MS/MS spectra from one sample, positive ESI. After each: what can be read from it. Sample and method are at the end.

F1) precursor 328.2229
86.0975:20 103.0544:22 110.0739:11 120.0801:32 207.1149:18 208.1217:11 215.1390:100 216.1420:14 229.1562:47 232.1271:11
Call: Ion C16H30N3O4+, likely [M+H]+ of C16H29N3O4; structure open. Confidence 0.75. Retention 110 s.
Ranked candidates for C16H29N3O4 [M+H]+: CCC(C)C(NC(=O)C1CCCN1C(=O)C(N)C(C)C)C(=O)O, p=0.04 | Leu-Pro-Val, CC(C)CC(N)C(=O)N1CCCC1C(=O)NC(C(=O)O)C(C)C, p=0.04 | Ile-Val-Pro, CCC(C)C(N)C(=O)NC(C(=O)N1CCCC1C(=O)O)C(C)C, p=0.04 | Ile-Pro-Val, CCC(C)C(N)C(=O)N1CCCC1C(=O)NC(C(=O)O)C(C)C, p=0.03 | not listed, p=0.85

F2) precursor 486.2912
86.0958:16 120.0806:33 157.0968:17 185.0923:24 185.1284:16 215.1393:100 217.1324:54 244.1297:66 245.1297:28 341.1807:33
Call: Ion C22H40N5O7+, likely [M+H]+ of C22H39N5O7; structure open. A better scan would help confirm this. Confidence 0.79. Retention 110 s.

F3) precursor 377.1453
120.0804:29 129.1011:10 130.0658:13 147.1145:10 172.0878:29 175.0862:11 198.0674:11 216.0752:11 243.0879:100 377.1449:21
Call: [M+H]+ of C17H20N4O6; best candidate, uncertain: Riboflavin, Cc1cc2nc3c(=O)[nH]c(=O)nc-3n(CC(O)C(O)C(O)CO)c2cc1C. Likely class: Pteridines and derivatives. Confidence 0.58. Retention 112 s.
Ranked candidates for C17H20N4O6 [M+H]+: Riboflavin, Cc1cc2nc3c(=O)[nH]c(=O)nc-3n(CC(O)C(O)C(O)CO)c2cc1C, p=0.58 | Cc1ccc2c(nc3c(=O)[nH]c(=O)nc-3n2CC(O)C(O)C(O)CO)c1C, p=0.06 | not listed, p=0.36

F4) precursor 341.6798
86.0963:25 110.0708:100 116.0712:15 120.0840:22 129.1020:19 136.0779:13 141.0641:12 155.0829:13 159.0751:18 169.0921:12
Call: By mass alone: 116.0712 C5H10NO2+, 110.0708 C5H8N3+, 86.0963 C5H12N+. Retention 112 s.

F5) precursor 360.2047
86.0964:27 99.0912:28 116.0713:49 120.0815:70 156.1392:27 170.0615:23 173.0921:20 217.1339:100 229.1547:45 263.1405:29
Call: Formula candidates: C16H31N3O4P+ (score 0.10, explains 74%). By mass alone: 120.0815 C8H10N+, 116.0713 C5H10NO2+, 99.0912 C5H11N2+. Retention 112 s.

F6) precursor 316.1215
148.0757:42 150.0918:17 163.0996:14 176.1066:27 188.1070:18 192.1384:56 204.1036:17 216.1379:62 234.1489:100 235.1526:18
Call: Formula candidates: C14H22NO5S+ (score 0.21, explains 73%). By mass alone: 150.0918 C9H12NO+. Retention 113 s.

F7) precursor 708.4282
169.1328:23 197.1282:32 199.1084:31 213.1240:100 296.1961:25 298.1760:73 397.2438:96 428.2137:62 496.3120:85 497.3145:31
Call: [M+H]+ of C34H57N7O9; probably CC(C)C(NC(=O)C(NC(=O)C1CCCN1C(=O)C(N)C(C)O)C(C)C)C(=O)NC(C(=O)N1CCCC1C(=O)N1CCCC1C(=O)O)C(C)C or a near isomer. Likely class: Polypeptides. Confidence 0.78. Retention 115 s.
Ranked candidates for C34H57N7O9 [M+H]+: CC(C)C(NC(=O)C(NC(=O)C1CCCN1C(=O)C(N)C(C)O)C(C)C)C(=O)NC(C(=O)N1CCCC1C(=O)N1CCCC1C(=O)O)C(C)C, p=0.78 | not listed, p=0.22

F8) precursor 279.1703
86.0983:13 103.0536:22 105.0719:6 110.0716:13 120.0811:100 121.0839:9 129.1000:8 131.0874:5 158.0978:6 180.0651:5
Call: [M+H]+ of C15H22N2O3; a weak lead is H-Phe-Leu-OH, CC(C)CC(NC(=O)C(N)Cc1ccccc1)C(=O)O or something close to it. Likely class: Carboxylic acids and derivatives. Confidence 0.62. Retention 116 s.
Ranked candidates for C15H22N2O3 [M+H]+: H-Phe-Leu-OH, CC(C)CC(NC(=O)C(N)Cc1ccccc1)C(=O)O, p=0.21 | H-Leu-Phe-OH, CC(C)CC(N)C(=O)NC(Cc1ccccc1)C(=O)O, p=0.07 | Phenylalanylisoleucine, CCC(C)C(NC(=O)C(N)Cc1ccccc1)C(=O)O, p=0.05 | not listed, p=0.67

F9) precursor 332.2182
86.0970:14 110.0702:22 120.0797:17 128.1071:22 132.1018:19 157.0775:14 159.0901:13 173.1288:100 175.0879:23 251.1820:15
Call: Tentative composition C15H30N3O5+. A better scan would help confirm this. Confidence 0.78. Retention 116 s.
Ranked candidates for C15H29N3O5 [M+H]+: Ser-Leu-Leu, CC(C)CC(NC(=O)C(CC(C)C)NC(=O)C(N)CO)C(=O)O, p=0.08 | Thr-Val-Leu, CC(C)CC(NC(=O)C(NC(=O)C(N)C(C)O)C(C)C)C(=O)O, p=0.07 | Ser-Ile-Ile, CCC(C)C(NC(=O)C(NC(=O)C(N)CO)C(C)CC)C(=O)O, p=0.07 | Ser-Ile-Leu, CCC(C)C(NC(=O)C(N)CO)C(=O)NC(CC(C)C)C(=O)O, p=0.04 | Ser-Leu-Ile, CCC(C)C(NC(=O)C(CC(C)C)NC(=O)C(N)CO)C(=O)O, p=0.03 | not listed, p=0.71

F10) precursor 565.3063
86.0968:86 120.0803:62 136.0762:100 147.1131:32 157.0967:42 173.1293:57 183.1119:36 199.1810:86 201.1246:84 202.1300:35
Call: By mass alone: 136.0762 C8H10NO+, 120.0803 C8H10N+, 86.0968 C5H12N+. Retention 119 s.

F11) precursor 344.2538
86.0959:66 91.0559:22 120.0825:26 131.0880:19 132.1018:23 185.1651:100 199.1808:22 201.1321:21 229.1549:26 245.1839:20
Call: Tentative composition C17H34N3O4+. Retention 119 s.

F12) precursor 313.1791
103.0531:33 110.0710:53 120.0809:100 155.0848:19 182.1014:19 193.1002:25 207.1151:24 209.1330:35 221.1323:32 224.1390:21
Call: By mass alone: 120.0809 C8H10N+, 110.0710 C5H8N3+. Retention 120 s.

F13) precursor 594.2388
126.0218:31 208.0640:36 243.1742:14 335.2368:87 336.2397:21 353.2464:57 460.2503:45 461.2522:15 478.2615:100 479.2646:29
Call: Ion C26H44NO10S2+, likely [M+H]+ of C26H43NO10S2; structure open. Confidence 0.85. Retention 121 s.
Ranked candidates for C26H43NO10S2 [M+H]+: CC(CCC(=O)NCCS(=O)(=O)O)C1CCC2C3C(=O)CC4CC(OS(=O)(=O)O)CCC4(C)C3CC(O)C12C (in silico), p=0.04 | CC(CCC(=O)NCCS(=O)(=O)O)C1CCC2C3C(OS(=O)(=O)O)CC4CC(=O)CCC4(C)C3CC(O)C12C (in silico), p=0.03 | CC(CCC(=O)NCCS(=O)(=O)O)C1CCC2C3C(O)CC4CC(=O)CCC4(C)C3CC(OS(=O)(=O)O)C12C (in silico), p=0.03 | not listed, p=0.90

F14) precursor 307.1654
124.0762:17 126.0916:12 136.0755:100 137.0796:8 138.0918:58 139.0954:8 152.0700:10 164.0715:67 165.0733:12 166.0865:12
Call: Tentative composition C16H23N2O4+. A better scan would help confirm this. Confidence 0.73. Retention 121 s.

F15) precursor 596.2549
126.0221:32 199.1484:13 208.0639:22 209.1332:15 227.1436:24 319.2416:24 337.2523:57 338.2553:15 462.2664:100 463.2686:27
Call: [M+H]+ of C26H45NO10S2; a weak lead is 3-Sulfocholyltaurine, CC(CCC(=O)NCCS(=O)(=O)O)C1CCC2C3C(O)CC4CC(OS(=O)(=O)O)CCC4(C)C3CC(O)C12C or something close to it. Likely class: Steroids and steroid derivatives. Confidence 0.53. Retention 126 s.
Ranked candidates for C26H45NO10S2 [M+H]+: 3-Sulfocholyltaurine, CC(CCC(=O)NCCS(=O)(=O)O)C1CCC2C3C(O)CC4CC(OS(=O)(=O)O)CCC4(C)C3CC(O)C12C, p=0.40 | CC(CCC(=O)NCCS(=O)(=O)O)C1CCC2C3C(OS(=O)(=O)O)CC4CC(O)CCC4(C)C3CC(O)C12C, p=0.13 | CC(CCC(=O)NCCS(=O)(=O)O)C1CCC2C3C(OS(=O)(=O)O)C(O)C4CC(O)CCC4(C)C3CCC12C, p=0.06 | not listed, p=0.41

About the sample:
Organism or sample type: Mus musculus
Instrument: impact
Study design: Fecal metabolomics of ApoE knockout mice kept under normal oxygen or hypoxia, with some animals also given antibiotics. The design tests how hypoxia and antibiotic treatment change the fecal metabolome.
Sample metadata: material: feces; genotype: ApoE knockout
Dataset: ApoE-Knockout Mice Hypoxia Antibiotics
Repository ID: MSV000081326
